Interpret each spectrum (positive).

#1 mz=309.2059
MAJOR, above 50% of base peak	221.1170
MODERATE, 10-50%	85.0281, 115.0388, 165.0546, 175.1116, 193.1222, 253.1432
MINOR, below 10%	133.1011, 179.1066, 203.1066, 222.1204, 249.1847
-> Likely formula C18H28O4 ([M+H]+, ion C18H29O4+). Eluted at 19.0 min.
Peak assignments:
  253.1432: C14H21O4+
  249.1847: C16H25O2+
  221.1170: C13H17O3+
  193.1222: C12H17O2+
  179.1066: C11H15O2+
  175.1116: C12H15O+
  165.0546: C9H9O3+
  133.1011: C10H13+
  115.0388: C5H7O3+
  85.0281: C4H5O2+

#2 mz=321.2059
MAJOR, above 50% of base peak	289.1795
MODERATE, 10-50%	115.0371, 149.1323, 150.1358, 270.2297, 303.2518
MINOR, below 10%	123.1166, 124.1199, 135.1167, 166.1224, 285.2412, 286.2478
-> Likely formula C19H28O4 ([M+H]+, ion C19H29O4+). Eluted at 18.8 min.
Peak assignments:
  289.1795: C18H25O3+
  149.1323: C11H17+
  135.1167: C10H15+
  123.1166: C9H15+

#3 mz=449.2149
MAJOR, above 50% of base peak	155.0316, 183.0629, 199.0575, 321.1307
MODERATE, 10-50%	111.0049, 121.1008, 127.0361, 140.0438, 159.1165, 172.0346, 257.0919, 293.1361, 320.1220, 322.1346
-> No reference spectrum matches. Ranked ion formulas (unconfirmed): C22H34NaO8+ (score 0.52, explains 84%). Top candidate: [M+Na]+ of C22H34O8. Assuming C22H34NaO8+: main product ions: 321.1307 C15H22NaO6+, 293.1361 C14H22NaO5+, 199.0575 C7H12NaO5+, 183.0629 C7H12NaO4+, 159.1165 C12H15+, 155.0316 C5H8NaO4+, 127.0361 C4H8NaO3+, 121.1008 C9H13+, 111.0049 C3H4NaO3+. Eluted at 14.5 min.

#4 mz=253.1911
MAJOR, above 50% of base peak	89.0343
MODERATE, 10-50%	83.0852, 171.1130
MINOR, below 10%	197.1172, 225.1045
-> Tentatively N,N'-Dicyclohexyloxamide, O=C(NC1CCCCC1)C(=O)NC1CCCCC1 (C14H24N2O2, [M+H]+). Eluted at 16.0 min.
Peak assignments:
  171.1130: C8H15N2O2+
  89.0343: C2H5N2O2+
  83.0852: C6H11+
Candidates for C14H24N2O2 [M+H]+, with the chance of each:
  N,N'-Dicyclohexyloxamide, O=C(NC1CCCCC1)C(=O)NC1CCCCC1 0.58
  other 0.42

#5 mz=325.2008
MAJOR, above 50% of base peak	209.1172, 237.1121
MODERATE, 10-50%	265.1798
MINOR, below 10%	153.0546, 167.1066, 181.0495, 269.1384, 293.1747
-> Likely formula C18H28O5 ([M+H]+, ion C18H29O5+). Eluted at 18.5 min.
Peak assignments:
  293.1747: C17H25O4+
  269.1384: C14H21O5+
  265.1798: C16H25O3+
  237.1121: C13H17O4+
  209.1172: C12H17O3+
  181.0495: C9H9O4+
  167.1066: C10H15O2+
  153.0546: C8H9O3+

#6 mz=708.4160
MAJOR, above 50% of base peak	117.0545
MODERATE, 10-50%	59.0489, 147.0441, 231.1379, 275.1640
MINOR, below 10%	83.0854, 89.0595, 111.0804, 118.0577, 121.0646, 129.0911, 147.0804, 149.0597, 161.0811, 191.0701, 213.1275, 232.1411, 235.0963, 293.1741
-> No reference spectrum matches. No formula scored well. Low-mass fragments fit 129.0911 C7H13O2+, 121.0646 C8H9O+, 117.0545 C5H9O3+, 59.0489 C3H7O+. Eluted at 14.9 min.

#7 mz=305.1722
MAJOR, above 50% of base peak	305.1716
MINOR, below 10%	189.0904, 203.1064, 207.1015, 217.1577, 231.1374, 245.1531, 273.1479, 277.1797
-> Tentative composition C16H26NaO4+. Another ion of the same compound would help confirm this. Eluted at 17.6 min.
Peak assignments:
  305.1716: precursor
  245.1531: C16H21O2+
  231.1374: C15H19O2+
  217.1577: C15H21O+
  207.1015: C12H15O3+
  203.1064: C13H15O2+

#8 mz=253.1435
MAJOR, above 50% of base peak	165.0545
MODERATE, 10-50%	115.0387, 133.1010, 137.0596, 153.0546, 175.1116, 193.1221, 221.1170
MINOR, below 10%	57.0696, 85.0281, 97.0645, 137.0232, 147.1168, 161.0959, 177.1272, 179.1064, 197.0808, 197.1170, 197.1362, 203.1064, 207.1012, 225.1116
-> Likely formula C14H20O4 ([M+H]+, ion C14H21O4+). Eluted at 17.1 min.
Peak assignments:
  225.1116: C12H17O4+
  221.1170: C13H17O3+
  207.1012: C12H15O3+
  203.1064: C13H15O2+
  197.1170: C11H17O3+
  197.0808: C10H13O4+
  193.1221: C12H17O2+
  179.1064: C11H15O2+
  177.1272: C12H17O+
  175.1116: C12H15O+
  165.0545: C9H9O3+
  161.0959: C11H13O+
  153.0546: C8H9O3+
  147.1168: C11H15+
  137.0596: C8H9O2+
  137.0232: C7H5O3+
  133.1010: C10H13+
  115.0387: C5H7O3+
  97.0645: C6H9O+
  85.0281: C4H5O2+
  57.0696: C4H9+

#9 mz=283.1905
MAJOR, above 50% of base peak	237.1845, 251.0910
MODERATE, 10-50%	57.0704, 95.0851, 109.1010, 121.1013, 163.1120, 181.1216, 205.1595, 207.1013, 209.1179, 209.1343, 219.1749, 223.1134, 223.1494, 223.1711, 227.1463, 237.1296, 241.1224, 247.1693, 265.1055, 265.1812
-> Likely formula C16H26O4 ([M+H]+, ion C16H27O4+). Eluted at 14.0 min.
Peak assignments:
  247.1693: C16H23O2+
  237.1845: C15H25O2+
  219.1749: C15H23O+
  209.1179: C12H17O3+
  205.1595: C14H21O+
  181.1216: C11H17O2+
  163.1120: C11H15O+
  121.1013: C9H13+
  109.1010: C8H13+
  95.0851: C7H11+
  57.0704: C4H9+

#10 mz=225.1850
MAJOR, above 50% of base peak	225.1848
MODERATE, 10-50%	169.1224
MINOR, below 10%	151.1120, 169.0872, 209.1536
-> Likely formula C14H24O2 ([M+H]+, ion C14H25O2+). Eluted at 18.3 min.
Peak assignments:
  225.1848: precursor
  209.1536: C13H21O2+
  169.1224: C10H17O2+
  151.1120: C10H15O+

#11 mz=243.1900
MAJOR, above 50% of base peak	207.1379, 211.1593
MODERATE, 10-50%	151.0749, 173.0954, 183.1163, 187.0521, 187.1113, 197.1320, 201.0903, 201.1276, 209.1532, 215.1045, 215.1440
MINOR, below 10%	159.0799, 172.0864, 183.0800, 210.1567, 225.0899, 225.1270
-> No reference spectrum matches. No formula scored well. Eluted at 14.1 min.

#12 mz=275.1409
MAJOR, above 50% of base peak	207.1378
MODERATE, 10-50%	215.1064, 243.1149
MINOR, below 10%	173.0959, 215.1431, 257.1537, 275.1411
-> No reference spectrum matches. Ranked ion formulas (unconfirmed): C13H24O4P+ (score 0.16, explains 55%). Neutral losses: CH4O to 243.1149. Eluted at 15.1 min.

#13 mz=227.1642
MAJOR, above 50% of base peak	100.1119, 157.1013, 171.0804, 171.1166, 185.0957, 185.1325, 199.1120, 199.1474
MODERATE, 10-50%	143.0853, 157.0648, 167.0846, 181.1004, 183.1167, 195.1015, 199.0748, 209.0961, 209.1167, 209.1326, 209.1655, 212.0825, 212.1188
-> Ion formula C13H23O3+; adduct and structure open. This scan alone may not settle the call. Eluted at 18.0 min.

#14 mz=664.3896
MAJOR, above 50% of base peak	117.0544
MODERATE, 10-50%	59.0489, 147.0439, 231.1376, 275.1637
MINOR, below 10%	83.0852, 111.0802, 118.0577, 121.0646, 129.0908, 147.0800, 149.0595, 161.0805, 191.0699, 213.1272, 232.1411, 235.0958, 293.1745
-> Tentative composition C32H58NO13+. Eluted at 14.8 min.
Peak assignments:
  293.1745: C17H25O4+
  275.1637: C17H23O3+
  235.0958: C13H15O4+
  231.1376: C15H19O2+
  213.1272: C15H17O+
  191.0699: C11H11O3+
  161.0805: C7H13O4+
  149.0595: C9H9O2+
  147.0800: C10H11O+
  147.0439: C9H7O2+
  129.0908: C7H13O2+
  121.0646: C8H9O+
  117.0544: C5H9O3+
  111.0802: C7H11O+
  83.0852: C6H11+
  59.0489: C3H7O+

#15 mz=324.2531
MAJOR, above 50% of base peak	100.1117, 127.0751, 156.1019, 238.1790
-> Likely formula C19H33NO3 ([M+H]+, ion C19H34NO3+). Eluted at 18.9 min.
Peak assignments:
  238.1790: C14H24NO2+
  156.1019: C8H14NO2+
  127.0751: C7H11O2+
  100.1117: C6H14N+

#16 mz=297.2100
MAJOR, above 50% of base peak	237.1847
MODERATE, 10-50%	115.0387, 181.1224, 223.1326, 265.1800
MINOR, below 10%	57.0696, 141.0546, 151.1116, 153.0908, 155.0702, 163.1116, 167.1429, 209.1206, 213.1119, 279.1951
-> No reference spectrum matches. No formula scored well. Low-mass fragments fit 57.0696 C4H9+. Eluted at 17.3 min.

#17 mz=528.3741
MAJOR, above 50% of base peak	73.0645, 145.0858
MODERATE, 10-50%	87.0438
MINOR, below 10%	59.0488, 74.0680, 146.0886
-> Likely formula C25H50O10 ([M+NH4]+, ion C25H54NO10+). Eluted at 15.4 min.
Peak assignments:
  145.0858: C7H13O3+
  87.0438: C4H7O2+
  73.0645: C4H9O+
  59.0488: C3H7O+

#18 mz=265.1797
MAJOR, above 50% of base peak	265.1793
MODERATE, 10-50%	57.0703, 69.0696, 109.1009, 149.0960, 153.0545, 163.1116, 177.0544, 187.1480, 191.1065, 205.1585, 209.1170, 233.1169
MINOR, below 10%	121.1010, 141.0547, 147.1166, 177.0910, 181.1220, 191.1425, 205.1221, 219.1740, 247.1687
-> Ion formula C16H25O3+; adduct and structure open. Eluted at 16.3 min.
Peak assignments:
  265.1793: precursor
  247.1687: C16H23O2+
  219.1740: C15H23O+
  209.1170: C12H17O3+
  205.1585: C14H21O+
  205.1221: C13H17O2+
  191.1425: C13H19O+
  191.1065: C12H15O2+
  187.1480: C14H19+
  181.1220: C11H17O2+
  177.0910: C11H13O2+
  163.1116: C11H15O+
  153.0545: C8H9O3+
  149.0960: C10H13O+
  147.1166: C11H15+
  141.0547: C7H9O3+
  121.1010: C9H13+
  109.1009: C8H13+
  69.0696: C5H9+
  57.0703: C4H9+

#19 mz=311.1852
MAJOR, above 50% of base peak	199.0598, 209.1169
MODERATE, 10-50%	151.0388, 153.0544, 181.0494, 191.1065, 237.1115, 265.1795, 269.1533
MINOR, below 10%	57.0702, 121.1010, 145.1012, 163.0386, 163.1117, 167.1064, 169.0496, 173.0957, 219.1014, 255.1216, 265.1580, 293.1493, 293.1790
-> Likely formula C17H26O5 ([M+H]+, ion C17H27O5+). Eluted at 16.4 min.
Peak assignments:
  265.1795: C16H25O3+
  255.1216: C13H19O5+
  237.1115: C13H17O4+
  209.1169: C12H17O3+
  199.0598: C9H11O5+
  191.1065: C12H15O2+
  181.0494: C9H9O4+
  169.0496: C8H9O4+
  167.1064: C10H15O2+
  163.1117: C11H15O+
  163.0386: C9H7O3+
  153.0544: C8H9O3+
  151.0388: C8H7O3+
  145.1012: C11H13+
  121.1010: C9H13+
  57.0702: C4H9+

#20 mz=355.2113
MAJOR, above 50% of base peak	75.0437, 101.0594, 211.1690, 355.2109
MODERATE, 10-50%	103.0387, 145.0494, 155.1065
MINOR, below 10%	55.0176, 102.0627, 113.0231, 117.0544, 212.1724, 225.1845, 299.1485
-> Tentative composition C19H31O6+. Eluted at 18.0 min.
Peak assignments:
  355.2109: precursor
  299.1485: C15H23O6+
  225.1845: C14H25O2+
  211.1690: C13H23O2+
  155.1065: C9H15O2+
  145.0494: C6H9O4+
  117.0544: C5H9O3+
  113.0231: C5H5O3+
  103.0387: C4H7O3+
  101.0594: C5H9O2+
  75.0437: C3H7O2+
  55.0176: C3H3O+

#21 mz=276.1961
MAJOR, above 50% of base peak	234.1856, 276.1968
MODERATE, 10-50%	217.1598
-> Ion formula C17H26NO2+; adduct and structure open. This scan alone may not settle the call. Eluted at 16.9 min.
Peak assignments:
  276.1968: precursor
  234.1856: C15H24NO+
Candidates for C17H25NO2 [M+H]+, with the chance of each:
  CC(C)(C)c1cc(C2CC(=O)N2)cc(C(C)(C)C)c1O (in silico) 0.08
  3-(3,5-ditert-butyl-2-hydroxyphenyl)prop-2-enamide, CC(C)(C)c1cc(C=CC(N)=O)c(O)c(C(C)(C)C)c1 0.03
  other 0.89

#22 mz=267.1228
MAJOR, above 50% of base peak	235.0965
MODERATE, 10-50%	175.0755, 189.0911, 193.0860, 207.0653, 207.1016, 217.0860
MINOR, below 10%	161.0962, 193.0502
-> Likely formula C14H18O5 ([M+H]+, ion C14H19O5+). Eluted at 14.5 min.
Peak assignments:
  235.0965: C13H15O4+
  217.0860: C13H13O3+
  207.1016: C12H15O3+
  207.0653: C11H11O4+
  193.0860: C11H13O3+
  193.0502: C10H9O4+
  189.0911: C12H13O2+
  175.0755: C11H11O2+
  161.0962: C11H13O+

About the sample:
Source: Ostreopsis
Instrument: LTQ Orbitrap Elite
Sample: material: culture supernatant; extract: PPL solid phase extraction at pH 2
Dataset: Non-targted LC-MS/MS of Ostreopsis exometabolome from culture PPL extracts and PLTX standard
Accession: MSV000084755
